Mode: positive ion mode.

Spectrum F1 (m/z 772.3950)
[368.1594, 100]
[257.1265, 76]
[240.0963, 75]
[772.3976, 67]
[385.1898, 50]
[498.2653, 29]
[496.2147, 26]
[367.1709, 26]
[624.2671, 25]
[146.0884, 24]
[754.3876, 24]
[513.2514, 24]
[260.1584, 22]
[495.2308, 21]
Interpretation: Losses from the precursor: H2O to 754.3876. Observed at 158 s.

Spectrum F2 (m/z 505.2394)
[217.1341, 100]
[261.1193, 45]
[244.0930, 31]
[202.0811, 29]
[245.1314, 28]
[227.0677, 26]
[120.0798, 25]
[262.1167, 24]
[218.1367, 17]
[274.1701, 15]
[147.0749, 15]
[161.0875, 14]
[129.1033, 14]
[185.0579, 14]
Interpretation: Low-mass fragments fit 147.0749 C5H11N2O3+. Tentative formulas, best first: C23H41N2O6S2+ (96% of fragment height). Observed at 144 s.

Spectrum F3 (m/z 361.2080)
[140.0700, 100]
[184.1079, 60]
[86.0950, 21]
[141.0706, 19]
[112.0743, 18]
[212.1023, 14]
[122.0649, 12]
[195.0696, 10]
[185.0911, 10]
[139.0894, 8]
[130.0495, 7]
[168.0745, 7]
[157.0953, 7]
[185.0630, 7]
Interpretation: Tentative composition C15H29N4O6+. The call may need more than this one scan. Estimated probability 0.78. Observed at 139 s.
Peak formulas, by exact mass: 86.0950 C5H12N+; 130.0495 C5H8NO3+; 140.0700 C7H10NO2+; 184.1079 C8H14N3O2+ loss of C7H15NO4; 185.0911 C8H13N2O3+ loss of C7H16N2O3; 212.1023 C9H14N3O3+ loss of C6H15NO3

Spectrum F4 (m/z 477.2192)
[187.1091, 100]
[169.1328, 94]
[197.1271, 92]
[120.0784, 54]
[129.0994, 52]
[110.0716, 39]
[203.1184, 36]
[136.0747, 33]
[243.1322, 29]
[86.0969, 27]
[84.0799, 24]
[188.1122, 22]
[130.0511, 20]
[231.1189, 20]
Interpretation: Low-mass fragments fit 86.0969 C5H12N+, 84.0799 C5H10N+. Observed at 197 s.

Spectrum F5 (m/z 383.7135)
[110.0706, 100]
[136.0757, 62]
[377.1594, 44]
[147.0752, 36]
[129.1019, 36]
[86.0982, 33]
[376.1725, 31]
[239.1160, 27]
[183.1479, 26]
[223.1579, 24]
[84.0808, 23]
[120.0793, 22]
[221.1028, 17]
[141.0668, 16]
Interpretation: Low-mass fragments fit 147.0752 C5H11N2O3+, 84.0808 C5H10N+. Observed at 175 s.

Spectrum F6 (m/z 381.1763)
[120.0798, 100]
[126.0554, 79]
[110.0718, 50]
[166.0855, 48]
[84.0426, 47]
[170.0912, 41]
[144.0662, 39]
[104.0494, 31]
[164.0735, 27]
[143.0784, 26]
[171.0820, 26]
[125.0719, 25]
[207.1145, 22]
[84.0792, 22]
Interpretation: Tentative composition C17H25N4O6+. Estimated probability 0.52. Observed at 156 s.
Structure candidates for C17H24N4O6 [M+H]+, most likely first: Gln-Ser-Phe, NC(=O)CCC(N)C(=O)NC(CO)C(=O)NC(Cc1ccccc1)C(=O)O: 21%; Ser-Gln-Phe, NC(=O)CCC(NC(=O)C(N)CO)C(=O)NC(Cc1ccccc1)C(=O)O: 7%; other: 72%
Peak formulas, by exact mass: 104.0494 C7H6N+; 110.0718 C5H8N3+; 120.0798 C8H10N+; 125.0719 C6H9N2O+; 126.0554 C6H8NO2+; 144.0662 C6H10NO3+; 166.0855 C9H12NO2+; 170.0912 C7H12N3O2+

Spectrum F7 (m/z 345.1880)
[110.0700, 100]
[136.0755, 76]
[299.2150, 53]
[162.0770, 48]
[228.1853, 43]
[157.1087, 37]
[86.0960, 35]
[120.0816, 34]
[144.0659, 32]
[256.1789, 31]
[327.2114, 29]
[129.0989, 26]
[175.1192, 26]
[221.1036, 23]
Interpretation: Low-mass fragments fit 144.0659 C6H10NO3+, 120.0816 C8H10N+, 86.0960 C5H12N+. Observed at 162 s.

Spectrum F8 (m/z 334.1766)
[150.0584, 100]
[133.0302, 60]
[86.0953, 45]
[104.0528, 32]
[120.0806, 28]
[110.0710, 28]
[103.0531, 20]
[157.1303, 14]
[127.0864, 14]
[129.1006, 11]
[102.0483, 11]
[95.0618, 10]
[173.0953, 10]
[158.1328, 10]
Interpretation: Low-mass fragments fit 120.0806 C8H10N+, 86.0953 C5H12N+. Observed at 181 s.

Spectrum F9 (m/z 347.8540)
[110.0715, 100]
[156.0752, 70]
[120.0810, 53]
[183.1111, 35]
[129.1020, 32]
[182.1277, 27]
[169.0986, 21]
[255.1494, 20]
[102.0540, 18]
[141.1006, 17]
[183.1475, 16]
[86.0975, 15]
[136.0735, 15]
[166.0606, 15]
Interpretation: Low-mass fragments fit 120.0810 C8H10N+, 102.0540 C4H8NO2+, 86.0975 C5H12N+. Observed at 176 s.

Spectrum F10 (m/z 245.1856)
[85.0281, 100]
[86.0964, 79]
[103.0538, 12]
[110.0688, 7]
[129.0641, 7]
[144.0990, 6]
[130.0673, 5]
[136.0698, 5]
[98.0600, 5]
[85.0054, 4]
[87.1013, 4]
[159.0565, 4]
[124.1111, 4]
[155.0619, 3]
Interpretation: Low-mass fragments fit 86.0964 C5H12N+, 85.0281 C4H5O2+. Tentative formulas, best first: C12H25N2O3+ (49% of fragment height). Observed at 164 s.

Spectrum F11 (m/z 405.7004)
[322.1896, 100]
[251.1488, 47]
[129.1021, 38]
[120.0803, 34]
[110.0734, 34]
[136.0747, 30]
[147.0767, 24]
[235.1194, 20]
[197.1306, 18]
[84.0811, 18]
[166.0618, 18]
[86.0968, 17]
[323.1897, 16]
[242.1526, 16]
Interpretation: Low-mass fragments fit 120.0803 C8H10N+, 86.0968 C5H12N+, 84.0811 C5H10N+. Observed at 171 s.

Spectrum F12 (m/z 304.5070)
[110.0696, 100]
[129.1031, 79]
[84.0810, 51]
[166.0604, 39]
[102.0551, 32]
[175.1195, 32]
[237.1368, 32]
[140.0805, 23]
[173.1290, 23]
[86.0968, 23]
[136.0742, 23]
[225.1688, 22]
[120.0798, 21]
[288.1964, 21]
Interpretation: Low-mass fragments fit 102.0551 C4H8NO2+, 86.0968 C5H12N+, 84.0810 C5H10N+. Observed at 159 s.

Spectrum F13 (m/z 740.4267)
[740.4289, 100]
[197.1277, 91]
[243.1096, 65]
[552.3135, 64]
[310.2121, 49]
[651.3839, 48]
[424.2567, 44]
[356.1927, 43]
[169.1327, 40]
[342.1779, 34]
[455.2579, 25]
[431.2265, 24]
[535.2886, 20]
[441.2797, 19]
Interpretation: Unassigned. Observed at 191 s.

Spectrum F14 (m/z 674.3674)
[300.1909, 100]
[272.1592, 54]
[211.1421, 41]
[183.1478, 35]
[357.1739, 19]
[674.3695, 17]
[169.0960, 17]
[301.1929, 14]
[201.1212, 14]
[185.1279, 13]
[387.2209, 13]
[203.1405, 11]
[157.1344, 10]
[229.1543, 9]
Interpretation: Low-mass fragments fit 157.1344 C8H17N2O+. Observed at 190 s.

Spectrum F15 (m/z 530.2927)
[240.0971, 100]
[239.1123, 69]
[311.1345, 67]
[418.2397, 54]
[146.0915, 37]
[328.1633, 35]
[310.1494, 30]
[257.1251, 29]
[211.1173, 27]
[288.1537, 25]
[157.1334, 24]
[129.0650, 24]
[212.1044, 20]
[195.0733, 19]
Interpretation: Unknown. Observed at 145 s.

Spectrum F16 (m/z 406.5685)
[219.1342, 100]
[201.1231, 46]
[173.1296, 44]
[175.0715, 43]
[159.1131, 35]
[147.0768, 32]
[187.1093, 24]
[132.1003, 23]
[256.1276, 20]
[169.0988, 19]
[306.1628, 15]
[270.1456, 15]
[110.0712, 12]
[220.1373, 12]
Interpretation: No confident match or formula. Observed at 162 s.

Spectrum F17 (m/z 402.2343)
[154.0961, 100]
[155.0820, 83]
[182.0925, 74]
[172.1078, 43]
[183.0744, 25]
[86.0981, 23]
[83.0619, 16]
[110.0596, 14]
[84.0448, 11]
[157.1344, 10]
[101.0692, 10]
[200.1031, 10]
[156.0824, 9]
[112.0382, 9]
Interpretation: Low-mass fragments fit 157.1344 C8H17N2O+, 84.0448 C4H6NO+. Observed at 119 s.

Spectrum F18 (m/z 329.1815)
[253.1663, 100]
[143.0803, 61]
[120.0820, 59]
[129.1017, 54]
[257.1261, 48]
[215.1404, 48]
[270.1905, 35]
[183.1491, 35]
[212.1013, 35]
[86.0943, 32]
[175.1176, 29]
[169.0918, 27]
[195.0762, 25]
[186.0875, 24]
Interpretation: Tentative composition C14H25N4O5+. Estimated probability 0.52. Observed at 183 s.
Peak formulas, by exact mass: 129.1017 C6H13N2O+; 143.0803 C6H11N2O2+ loss of C8H14N2O3; 175.1176 C6H15N4O2+ loss of C8H10O3; 183.1491 C10H19N2O+ loss of C4H6N2O4; 186.0875 C7H12N3O3+ loss of C7H13NO2; 195.0762 C9H11N2O3+ loss of C5H14N2O2; 212.1013 C9H14N3O3+ loss of C5H11NO2; 215.1404 C13H17N3+•; 253.1663 C12H21N4O2+ loss of C2H4O3; 257.1261 C12H19NO5+•

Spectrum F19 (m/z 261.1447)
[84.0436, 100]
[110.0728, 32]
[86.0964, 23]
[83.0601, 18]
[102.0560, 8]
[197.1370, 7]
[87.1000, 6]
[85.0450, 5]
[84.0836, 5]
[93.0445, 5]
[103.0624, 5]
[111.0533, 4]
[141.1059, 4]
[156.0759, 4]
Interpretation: C11H21N2O5+; most likely C11H20N2O5 as [M+H]+. No structure assigned. Likely class: Carboxylic acids and derivatives. This scan alone may not settle the call. Estimated probability 0.83. Observed at 74 s.
Peak formulas, by exact mass: 83.0601 C4H7N2+ loss of C7H14O5; 84.0436 C4H6NO+ loss of C7H15NO4; 86.0964 C5H12N+ loss of C6H9NO5; 93.0445 C5H5N2+ loss of C6H16O5

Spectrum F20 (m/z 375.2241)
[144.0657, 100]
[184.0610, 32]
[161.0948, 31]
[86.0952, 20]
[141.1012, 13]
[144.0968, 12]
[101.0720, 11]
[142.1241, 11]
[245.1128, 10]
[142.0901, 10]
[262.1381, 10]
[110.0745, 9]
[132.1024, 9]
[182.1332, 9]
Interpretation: Low-mass fragments fit 144.0657 C6H10NO3+, 132.1024 C6H14NO2+, 101.0720 C4H9N2O+, 86.0952 C5H12N+. Observed at 134 s.

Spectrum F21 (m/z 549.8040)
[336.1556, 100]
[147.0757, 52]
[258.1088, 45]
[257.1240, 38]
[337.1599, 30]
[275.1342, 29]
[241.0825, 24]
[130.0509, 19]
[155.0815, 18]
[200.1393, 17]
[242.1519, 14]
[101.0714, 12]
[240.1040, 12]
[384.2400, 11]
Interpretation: Low-mass fragments fit 147.0757 C5H11N2O3+, 101.0714 C4H9N2O+. Observed at 169 s.

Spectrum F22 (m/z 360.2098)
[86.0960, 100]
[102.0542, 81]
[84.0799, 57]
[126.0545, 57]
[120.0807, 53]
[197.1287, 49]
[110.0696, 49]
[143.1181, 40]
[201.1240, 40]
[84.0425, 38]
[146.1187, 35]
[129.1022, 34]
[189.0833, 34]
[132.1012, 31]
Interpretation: Tentative composition C16H30N3O6+. This scan alone may not settle the call. Estimated probability 0.70. Observed at 187 s.
Peak formulas, by exact mass: 84.0799 C5H10N+; 86.0960 C5H12N+; 102.0542 C4H8NO2+; 120.0807 C8H10N+; 126.0545 C6H8NO2+; 129.1022 C6H13N2O+; 132.1012 C6H14NO2+; 143.1181 C7H15N2O+; 197.1287 C10H17N2O2+ loss of C6H13NO4; 201.1240 C9H17N2O3+ loss of C7H13NO3

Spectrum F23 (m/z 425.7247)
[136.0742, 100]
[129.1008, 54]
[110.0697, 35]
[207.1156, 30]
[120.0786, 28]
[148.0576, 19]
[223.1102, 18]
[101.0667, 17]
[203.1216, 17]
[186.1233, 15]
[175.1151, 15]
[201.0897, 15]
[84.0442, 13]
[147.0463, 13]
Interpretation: Low-mass fragments fit 84.0442 C4H6NO+. Observed at 176 s.

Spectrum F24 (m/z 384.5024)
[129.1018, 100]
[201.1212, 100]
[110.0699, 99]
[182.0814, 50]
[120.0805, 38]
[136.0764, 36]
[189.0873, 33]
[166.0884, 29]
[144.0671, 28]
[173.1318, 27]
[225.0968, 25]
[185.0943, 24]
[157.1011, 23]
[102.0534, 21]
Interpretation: Low-mass fragments fit 173.1318 C13H17+, 157.1011 C12H13+, 136.0764 C8H10NO+, 120.0805 C8H10N+. Observed at 163 s.

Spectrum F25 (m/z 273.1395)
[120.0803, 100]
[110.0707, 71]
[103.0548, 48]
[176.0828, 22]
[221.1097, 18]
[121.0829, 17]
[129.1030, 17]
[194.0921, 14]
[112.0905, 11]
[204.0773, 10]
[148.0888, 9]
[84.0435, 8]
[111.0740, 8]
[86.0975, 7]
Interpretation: Low-mass fragments fit 129.1030 C6H13N2O+, 120.0803 C8H10N+, 103.0548 C8H7+. Observed at 185 s.

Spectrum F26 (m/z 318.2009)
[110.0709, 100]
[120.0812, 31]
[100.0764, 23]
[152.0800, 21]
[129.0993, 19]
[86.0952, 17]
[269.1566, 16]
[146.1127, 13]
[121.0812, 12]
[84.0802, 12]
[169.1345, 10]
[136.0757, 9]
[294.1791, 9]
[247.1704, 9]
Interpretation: Low-mass fragments fit 120.0812 C8H10N+, 100.0764 C5H10NO+, 86.0952 C5H12N+, 84.0802 C5H10N+. Observed at 190 s.

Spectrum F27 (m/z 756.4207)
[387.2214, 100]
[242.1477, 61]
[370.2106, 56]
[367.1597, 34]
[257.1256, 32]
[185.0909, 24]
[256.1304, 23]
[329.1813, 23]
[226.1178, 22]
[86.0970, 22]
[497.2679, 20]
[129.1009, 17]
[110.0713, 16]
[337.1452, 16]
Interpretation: Low-mass fragments fit 86.0970 C5H12N+. Observed at 197 s.

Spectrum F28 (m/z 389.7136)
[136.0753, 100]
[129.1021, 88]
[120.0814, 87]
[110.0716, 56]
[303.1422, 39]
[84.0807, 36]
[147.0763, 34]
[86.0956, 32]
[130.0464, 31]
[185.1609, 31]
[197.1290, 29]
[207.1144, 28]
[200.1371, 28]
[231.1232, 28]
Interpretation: Low-mass fragments fit 120.0814 C8H10N+, 86.0956 C5H12N+, 84.0807 C5H10N+. Observed at 170 s.

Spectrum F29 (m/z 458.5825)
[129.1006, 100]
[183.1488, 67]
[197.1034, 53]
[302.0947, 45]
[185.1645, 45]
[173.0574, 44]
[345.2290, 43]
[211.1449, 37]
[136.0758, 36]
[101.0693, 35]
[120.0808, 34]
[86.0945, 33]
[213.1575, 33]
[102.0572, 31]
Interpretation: Low-mass fragments fit 120.0808 C8H10N+. Observed at 178 s.

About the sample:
Organism or sample type: Mus musculus
Mass spectrometer: maXis
Run details: method: C18 reverse phase, ESI positive, maXis Impact HD; extract: methanol-water (7:3); material: stomach; treatment: vehicle gavage; health: healthy; background: antibiotic treated (ampicillin, vancomycin, neomycin, metronidazole)
Dataset: Antibiotic Mice All Tissue
Repository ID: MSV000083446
